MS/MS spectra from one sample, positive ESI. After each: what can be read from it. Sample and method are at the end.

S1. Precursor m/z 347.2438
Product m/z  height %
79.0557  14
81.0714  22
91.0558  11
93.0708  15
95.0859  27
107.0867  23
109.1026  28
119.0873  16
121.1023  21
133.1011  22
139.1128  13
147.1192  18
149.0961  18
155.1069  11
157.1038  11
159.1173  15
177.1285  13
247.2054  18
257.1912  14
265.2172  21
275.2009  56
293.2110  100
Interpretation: C18H35O6+; most likely C18H34O6 as [M+H]+. No structure assigned. Class: Fatty Acyls. Retention 4.5 min.
Peaks: m/z 293.2110 C18H29O3+ (loss of 3 H2O); m/z 275.2009 C18H27O2+ (loss of H8O4); m/z 265.2172 C17H29O2+ (loss of CH6O4); m/z 257.1912 C18H25O+ (loss of H10O5); m/z 177.1285 C12H17O+ (loss of C6H18O5); m/z 159.1173 C12H15+ (loss of C6H20O6); m/z 155.1069 C9H15O2+ (loss of C9H20O4); m/z 149.0961 C10H13O+ (loss of C8H22O5); m/z 139.1128 C9H15O+; m/z 133.1011 C10H13+; m/z 121.1023 C9H13+; m/z 109.1026 C8H13+; m/z 107.0867 C8H11+; m/z 95.0859 C7H11+; m/z 93.0708 C7H9+
Possible structures for C18H34O6 [M+H]+ (probability): Phloionic acid, O=C(O)CCCCCCCC(O)C(O)CCCCCCCC(=O)O (30%); not listed (70%)

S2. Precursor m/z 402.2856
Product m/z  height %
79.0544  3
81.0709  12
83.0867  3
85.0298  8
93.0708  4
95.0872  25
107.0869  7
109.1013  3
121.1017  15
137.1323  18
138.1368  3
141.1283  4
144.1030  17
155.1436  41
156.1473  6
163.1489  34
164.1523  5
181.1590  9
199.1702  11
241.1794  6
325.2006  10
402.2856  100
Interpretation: C21H40NO6+; most likely C21H39NO6 as [M+H]+. No structure assigned. Retention 4.5 min.
Peaks: m/z 402.2856 C21H40NO6+ (precursor); m/z 199.1702 C12H23O2+; m/z 181.1590 C12H21O+; m/z 163.1489 C12H19+; m/z 155.1436 C10H19O+; m/z 144.1030 C7H14NO2+; m/z 141.1283 C9H17O+; m/z 137.1323 C10H17+; m/z 121.1017 C9H13+; m/z 109.1013 C8H13+; m/z 107.0869 C8H11+; m/z 93.0708 C7H9+; m/z 85.0298 C4H5O2+; m/z 83.0867 C6H11+; m/z 81.0709 C6H9+; m/z 79.0544 C6H7+

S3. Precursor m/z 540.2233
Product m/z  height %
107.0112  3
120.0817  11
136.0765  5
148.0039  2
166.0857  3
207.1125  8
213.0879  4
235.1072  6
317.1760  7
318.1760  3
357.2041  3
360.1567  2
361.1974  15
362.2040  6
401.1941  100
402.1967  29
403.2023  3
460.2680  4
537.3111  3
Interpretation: C24H39NNaO9S+; most likely C24H39NO9S as [M+Na]+. No structure assigned. This ion alone may not settle the call. Retention 4.5 min.
Peaks: m/z 401.1941 C21H30NaO6+ (loss of C3H9NO3S); m/z 136.0765 C8H10NO+; m/z 120.0817 C8H10N+

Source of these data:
Sample origin: Mus musculus
Instrument: maXis
Health: healthy
Method: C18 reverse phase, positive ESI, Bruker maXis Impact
Extract: 50% methanol
Treatment: Salmonella infection
Time: day 0
Sex: female
Material: feces
Dataset: SEED - Mouse Fecal Samples
Tags: mouse, fecal, CMI, SEED
